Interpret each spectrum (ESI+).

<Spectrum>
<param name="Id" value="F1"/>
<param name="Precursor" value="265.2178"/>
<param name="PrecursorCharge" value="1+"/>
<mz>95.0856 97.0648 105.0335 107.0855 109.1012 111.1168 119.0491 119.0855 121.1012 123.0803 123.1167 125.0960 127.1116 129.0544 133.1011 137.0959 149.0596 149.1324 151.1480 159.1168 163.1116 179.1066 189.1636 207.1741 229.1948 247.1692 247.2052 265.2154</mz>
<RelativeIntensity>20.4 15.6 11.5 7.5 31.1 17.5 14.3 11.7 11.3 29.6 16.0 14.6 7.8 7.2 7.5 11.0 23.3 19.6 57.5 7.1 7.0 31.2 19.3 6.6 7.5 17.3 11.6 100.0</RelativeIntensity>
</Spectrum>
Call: Best ion formula, uncertain: C17H29O2+. Eluted at 8.9 min.
Peak assignments: m/z 265.2154 C17H29O2+ precursor; m/z 247.2052 C17H27O+ loss of H2O; m/z 229.1948 C17H25+ loss of 2 H2O; m/z 207.1741 C14H23O+ loss of C3H6O; m/z 189.1636 C14H21+ loss of C3H8O2; m/z 179.1066 C11H15O2+ loss of C6H14; m/z 163.1116 C11H15O+; m/z 151.1480 C11H19+; m/z 149.1324 C11H17+; m/z 137.0959 C9H13O+; m/z 133.1011 C10H13+; m/z 127.1116 C8H15O+; m/z 125.0960 C8H13O+; m/z 123.1167 C9H15+; m/z 123.0803 C8H11O+; m/z 121.1012 C9H13+; m/z 119.0855 C9H11+; m/z 119.0491 C8H7O+; m/z 111.1168 C8H15+; m/z 109.1012 C8H13+; m/z 107.0855 C8H11+; m/z 105.0335 C7H5O+; m/z 97.0648 C6H9O+; m/z 95.0856 C7H11+

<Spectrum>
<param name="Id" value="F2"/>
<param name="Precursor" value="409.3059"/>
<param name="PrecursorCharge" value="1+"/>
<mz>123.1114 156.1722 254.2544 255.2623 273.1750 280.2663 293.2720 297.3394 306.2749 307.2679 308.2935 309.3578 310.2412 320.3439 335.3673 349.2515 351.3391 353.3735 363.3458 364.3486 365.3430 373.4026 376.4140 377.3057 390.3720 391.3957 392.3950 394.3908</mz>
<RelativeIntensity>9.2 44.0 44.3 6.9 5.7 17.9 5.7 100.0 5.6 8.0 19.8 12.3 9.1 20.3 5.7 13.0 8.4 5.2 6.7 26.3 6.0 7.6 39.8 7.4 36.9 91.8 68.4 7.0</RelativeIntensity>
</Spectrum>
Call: Composition C23H41N2O4+; not identified further. This scan alone may not settle the call. Some main peaks are unassigned, so the spectrum may be mixed. Eluted at 9.0 min.

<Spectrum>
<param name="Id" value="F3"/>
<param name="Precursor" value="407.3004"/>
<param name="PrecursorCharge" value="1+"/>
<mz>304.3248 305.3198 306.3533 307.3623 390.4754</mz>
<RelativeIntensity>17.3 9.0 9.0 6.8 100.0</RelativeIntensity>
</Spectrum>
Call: Best ion formula, uncertain: C22H39N4O3+. This scan alone may not settle the call. Some main peaks are unassigned, so the spectrum may be mixed. Eluted at 9.1 min.

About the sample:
Organism or sample type: Homo sapiens
Instrument: LTQ Orbitrap Velos
Treatment: icMERS-CoV infection
Method: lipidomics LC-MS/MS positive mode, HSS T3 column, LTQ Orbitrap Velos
Material: primary human airway epithelial cells
Time: 48 h
Project: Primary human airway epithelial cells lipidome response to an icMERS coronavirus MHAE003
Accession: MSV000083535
